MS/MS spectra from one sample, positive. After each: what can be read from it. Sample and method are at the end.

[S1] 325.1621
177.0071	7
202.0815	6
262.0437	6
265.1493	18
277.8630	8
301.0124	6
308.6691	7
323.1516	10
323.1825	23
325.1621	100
Formula: undetermined. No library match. tR 305 s.

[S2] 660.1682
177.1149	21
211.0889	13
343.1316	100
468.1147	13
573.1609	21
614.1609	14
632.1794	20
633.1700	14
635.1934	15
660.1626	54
Mass differences fit CH2O2 to 614.1609. Tentative formulas, best first: C30H34N3O10S2+ 0.18. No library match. tR 307 s.

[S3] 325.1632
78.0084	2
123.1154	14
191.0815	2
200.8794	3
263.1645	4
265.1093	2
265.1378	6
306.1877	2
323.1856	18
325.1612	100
Best ion formula, uncertain: C15H26NaO6+. A better scan would help confirm this. tR 308 s.

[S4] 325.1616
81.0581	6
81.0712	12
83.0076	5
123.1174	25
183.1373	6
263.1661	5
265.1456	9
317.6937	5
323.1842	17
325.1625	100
Best ion formula, uncertain: C15H26NaO6+. A better scan would help confirm this. tR 310 s.

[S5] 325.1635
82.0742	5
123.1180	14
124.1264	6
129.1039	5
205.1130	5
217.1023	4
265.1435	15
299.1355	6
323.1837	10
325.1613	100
Formula: undetermined. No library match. tR 311 s.

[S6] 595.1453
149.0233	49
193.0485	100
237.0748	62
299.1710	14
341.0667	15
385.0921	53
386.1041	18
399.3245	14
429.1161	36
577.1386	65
[M+H]+ of C30H26O13; best candidate, uncertain: O=C(O)c1ccc(C(=O)OCCOC(=O)c2ccc(C(=O)OCCOC(=O)c3ccc(C(=O)OCCO)cc3)cc2)cc1. tR 311 s.
Candidates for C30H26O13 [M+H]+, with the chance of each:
- O=C(O)c1ccc(C(=O)OCCOC(=O)c2ccc(C(=O)OCCOC(=O)c3ccc(C(=O)OCCO)cc3)cc2)cc1 0.57
- not listed 0.43
Peak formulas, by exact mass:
- 149.0233 C8H5O3+
- 193.0485 C10H9O4+
- 237.0748 C12H13O5+
- 385.0921 C20H17O8+
- 429.1161 C22H21O9+

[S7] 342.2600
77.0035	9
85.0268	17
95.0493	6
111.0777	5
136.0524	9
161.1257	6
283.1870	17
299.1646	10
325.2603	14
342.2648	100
Mass differences fit C3H9N to 283.1870. Fragments with one fitting formula: 95.0493 C6H7O+. Formula: undetermined. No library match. tR 312 s.

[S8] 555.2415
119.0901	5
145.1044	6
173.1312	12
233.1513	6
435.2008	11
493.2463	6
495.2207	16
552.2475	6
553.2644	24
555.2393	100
Best ion formula, uncertain: C25H40NaO12+. tR 312 s.

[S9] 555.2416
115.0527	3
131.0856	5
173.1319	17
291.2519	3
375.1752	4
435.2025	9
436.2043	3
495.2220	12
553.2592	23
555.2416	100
Best ion formula, uncertain: C25H40NaO12+. tR 313 s.

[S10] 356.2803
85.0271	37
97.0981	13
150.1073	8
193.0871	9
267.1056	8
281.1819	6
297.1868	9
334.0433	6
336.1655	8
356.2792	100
Best ion formula, uncertain: C20H38NO4+. A better scan would help confirm this. tR 314 s.

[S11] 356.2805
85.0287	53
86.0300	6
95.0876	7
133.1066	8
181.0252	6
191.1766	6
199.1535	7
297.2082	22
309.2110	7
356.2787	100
Best ion formula, uncertain: C20H38NO4+. A better scan would help confirm this. tR 315 s.

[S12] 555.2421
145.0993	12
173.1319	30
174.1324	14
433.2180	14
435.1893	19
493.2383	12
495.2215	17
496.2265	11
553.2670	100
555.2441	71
Fragments with one fitting formula: 173.1319 C13H17+. Formula: undetermined. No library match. tR 315 s.

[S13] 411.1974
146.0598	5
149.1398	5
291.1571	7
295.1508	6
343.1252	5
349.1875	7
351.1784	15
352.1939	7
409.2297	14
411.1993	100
Best ion formula, uncertain: C19H32NaO8+. A better scan would help confirm this. tR 316 s.

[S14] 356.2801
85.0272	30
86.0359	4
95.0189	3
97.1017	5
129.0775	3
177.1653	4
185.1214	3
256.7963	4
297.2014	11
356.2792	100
Best ion formula, uncertain: C20H38NO4+. A better scan would help confirm this. tR 317 s.

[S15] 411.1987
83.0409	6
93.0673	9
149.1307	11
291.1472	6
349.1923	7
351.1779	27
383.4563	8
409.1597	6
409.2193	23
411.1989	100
Best ion formula, uncertain: C19H32NaO8+. tR 317 s.

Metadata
Sample origin: Homo sapiens
Acquired on: maXis
Study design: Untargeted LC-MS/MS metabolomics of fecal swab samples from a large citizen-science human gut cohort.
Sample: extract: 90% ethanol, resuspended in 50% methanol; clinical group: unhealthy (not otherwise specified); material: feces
Study: AmericanGut3K dataset
